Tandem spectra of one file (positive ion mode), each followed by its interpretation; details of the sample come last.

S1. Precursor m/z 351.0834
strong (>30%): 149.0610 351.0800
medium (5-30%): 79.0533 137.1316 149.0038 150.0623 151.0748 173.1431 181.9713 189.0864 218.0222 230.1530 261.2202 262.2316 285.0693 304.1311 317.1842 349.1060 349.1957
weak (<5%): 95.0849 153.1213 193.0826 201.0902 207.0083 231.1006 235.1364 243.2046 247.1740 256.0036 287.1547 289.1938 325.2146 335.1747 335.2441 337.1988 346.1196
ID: Tentative composition C18H16NaO6+. It comes off at 5.3 min.

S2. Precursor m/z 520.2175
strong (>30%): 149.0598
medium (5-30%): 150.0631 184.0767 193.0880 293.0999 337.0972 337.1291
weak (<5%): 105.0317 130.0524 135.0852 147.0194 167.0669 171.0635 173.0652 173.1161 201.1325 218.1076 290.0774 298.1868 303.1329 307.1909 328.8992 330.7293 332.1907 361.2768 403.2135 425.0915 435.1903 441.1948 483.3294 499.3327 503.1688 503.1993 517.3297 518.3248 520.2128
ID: Tentative composition C26H34NO10+. A better scan would help confirm this. It comes off at 5.4 min.
Annotated peaks: 520.2128 = C26H34NO10+ precursor; 337.1291 = C17H21O7+; 307.1909 = C18H27O4+; 193.0880 = C14H11N+•; 149.0598 = C9H9O2+

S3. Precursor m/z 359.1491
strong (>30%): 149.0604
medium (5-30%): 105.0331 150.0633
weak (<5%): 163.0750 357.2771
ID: [M+H]+ of C20H22O6, probably Triethylene glycol dibenzoate, O=C(OCCOCCOCCOC(=O)c1ccccc1)c1ccccc1. It comes off at 5.3 min.
Structure candidates for C20H22O6 [M+H]+, most likely first: 89% Triethylene glycol dibenzoate, O=C(OCCOCCOCCOC(=O)c1ccccc1)c1ccccc1; 11% other
Annotated peaks: 149.0604 = C9H9O2+ (*CCOC(=O)c1ccccc1); 105.0331 = C7H5O+ benzoyl

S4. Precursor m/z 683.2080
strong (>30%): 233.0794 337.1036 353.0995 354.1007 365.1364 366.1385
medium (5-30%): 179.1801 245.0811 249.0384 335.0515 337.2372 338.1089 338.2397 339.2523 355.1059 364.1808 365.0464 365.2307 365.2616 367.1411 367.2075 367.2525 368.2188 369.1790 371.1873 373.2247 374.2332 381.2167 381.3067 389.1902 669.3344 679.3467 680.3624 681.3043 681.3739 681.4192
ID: Tentative composition C36H36NaO12+. A better scan would help confirm this. It comes off at 5.4 min.
Annotated peaks: 389.1902 = C29H25O+; 381.2167 = C26H30NaO+; 365.0464 = C14H14NaO10+; 353.0995 = C18H18NaO6+; 338.1089 = C27H14+•; 337.1036 = C18H18NaO5+; 335.0515 = C17H12NaO6+; 249.0384 = C12H9O6+; 245.0811 = C14H13O4+; 179.1801 = C13H23+

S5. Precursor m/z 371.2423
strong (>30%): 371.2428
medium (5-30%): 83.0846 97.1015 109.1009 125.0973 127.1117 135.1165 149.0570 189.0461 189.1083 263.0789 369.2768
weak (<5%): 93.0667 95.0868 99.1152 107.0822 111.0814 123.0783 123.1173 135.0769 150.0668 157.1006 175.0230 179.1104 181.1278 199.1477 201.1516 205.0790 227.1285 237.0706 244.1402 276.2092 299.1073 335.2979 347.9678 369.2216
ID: Tentative composition C20H35O6+. A better scan would help confirm this. It comes off at 5.4 min.

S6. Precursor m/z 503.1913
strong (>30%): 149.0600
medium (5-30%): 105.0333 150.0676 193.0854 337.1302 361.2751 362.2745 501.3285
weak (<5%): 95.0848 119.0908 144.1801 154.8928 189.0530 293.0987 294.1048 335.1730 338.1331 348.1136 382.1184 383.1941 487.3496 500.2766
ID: Tentative composition C26H31O10+. A better scan would help confirm this. It comes off at 5.4 min.
Annotated peaks: 193.0854 = C11H13O3+; 150.0676 = C9H10O2+•; 149.0600 = C9H9O2+; 105.0333 = C7H5O+

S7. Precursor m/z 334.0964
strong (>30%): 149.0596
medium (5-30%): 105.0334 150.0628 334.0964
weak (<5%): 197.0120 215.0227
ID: Not annotated. It comes off at 5.3 min.

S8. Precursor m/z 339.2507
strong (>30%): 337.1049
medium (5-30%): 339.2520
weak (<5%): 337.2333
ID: Tentative composition C18H36NaO4+. Much of the strong signal is not assigned to this ion. It comes off at 5.5 min.

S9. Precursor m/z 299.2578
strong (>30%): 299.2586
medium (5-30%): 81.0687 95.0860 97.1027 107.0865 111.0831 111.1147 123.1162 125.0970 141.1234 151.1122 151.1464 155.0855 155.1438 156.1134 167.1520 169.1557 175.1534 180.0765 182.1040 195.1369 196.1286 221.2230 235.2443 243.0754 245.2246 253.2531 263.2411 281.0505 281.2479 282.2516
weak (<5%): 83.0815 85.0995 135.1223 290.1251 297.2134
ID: The ion is C18H35O3+. It comes off at 5.5 min.

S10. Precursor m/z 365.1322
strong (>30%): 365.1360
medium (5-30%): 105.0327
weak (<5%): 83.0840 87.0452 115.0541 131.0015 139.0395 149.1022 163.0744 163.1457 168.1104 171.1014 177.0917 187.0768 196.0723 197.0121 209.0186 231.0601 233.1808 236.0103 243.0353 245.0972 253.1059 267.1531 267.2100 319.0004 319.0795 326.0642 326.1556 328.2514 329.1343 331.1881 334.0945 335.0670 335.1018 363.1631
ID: Fragments with one fitting formula: 139.0395 C7H7O3+, 115.0541 C9H7+. It comes off at 5.4 min.

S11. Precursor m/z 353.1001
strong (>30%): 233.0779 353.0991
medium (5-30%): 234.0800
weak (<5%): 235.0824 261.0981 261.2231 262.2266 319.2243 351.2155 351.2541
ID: C18H18NaO6+; most likely C18H18O6 as [M+Na]+. No structure assigned. A better scan would help confirm this. It comes off at 5.4 min.
Structure candidates for C18H18O6 [M+Na]+, most likely first: 18% O=C(OCCOCCOC(=O)c1ccccc1O)c1ccccc1 (in silico); 82% other
Annotated peaks: 353.0991 = C18H18NaO6+ precursor; 233.0779 = C11H14NaO4+

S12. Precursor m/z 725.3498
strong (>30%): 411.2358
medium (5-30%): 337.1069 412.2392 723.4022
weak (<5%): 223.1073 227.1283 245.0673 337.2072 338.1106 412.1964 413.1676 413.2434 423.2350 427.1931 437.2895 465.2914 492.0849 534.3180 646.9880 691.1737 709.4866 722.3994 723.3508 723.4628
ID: Tentative composition C38H54NaO12+. It comes off at 5.4 min.
Annotated peaks: 337.1069 = C20H17O5+

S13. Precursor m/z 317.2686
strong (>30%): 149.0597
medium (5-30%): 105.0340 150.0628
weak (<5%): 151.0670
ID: C18H37O4+; most likely C18H36O4 as [M+H]+. No structure assigned. It comes off at 5.4 min.

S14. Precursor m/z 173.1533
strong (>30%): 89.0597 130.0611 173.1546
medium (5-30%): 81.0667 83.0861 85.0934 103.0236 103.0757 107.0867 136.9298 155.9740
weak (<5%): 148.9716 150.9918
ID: C10H21O2+; most likely C10H20O2 as [M+H]+. No structure assigned. It comes off at 5.4 min.

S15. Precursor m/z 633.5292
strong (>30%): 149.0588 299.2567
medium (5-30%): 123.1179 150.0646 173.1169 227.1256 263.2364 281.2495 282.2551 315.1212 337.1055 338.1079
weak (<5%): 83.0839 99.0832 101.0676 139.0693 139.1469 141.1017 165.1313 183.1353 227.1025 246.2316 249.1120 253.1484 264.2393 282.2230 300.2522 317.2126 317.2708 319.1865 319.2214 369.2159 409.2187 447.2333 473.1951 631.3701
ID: Tentative composition C36H73O8+. It comes off at 5.4 min.
Annotated peaks: 317.2126 = C20H29O3+; 299.2567 = C18H35O3+; 263.2364 = C18H31O+; 173.1169 = C9H17O3+; 149.0588 = C9H9O2+

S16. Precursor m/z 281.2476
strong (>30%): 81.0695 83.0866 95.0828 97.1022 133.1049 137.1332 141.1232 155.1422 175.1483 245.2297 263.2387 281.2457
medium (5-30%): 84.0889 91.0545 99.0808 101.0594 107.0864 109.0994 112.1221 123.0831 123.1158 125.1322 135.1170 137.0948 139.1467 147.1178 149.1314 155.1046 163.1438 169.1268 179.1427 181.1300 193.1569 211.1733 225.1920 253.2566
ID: The ion is C18H33O2+. It comes off at 5.5 min.

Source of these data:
Organism or sample type: Homo sapiens
Instrument: maXis
Sample: material: feces
Data set: Danone fermentation study
Accession: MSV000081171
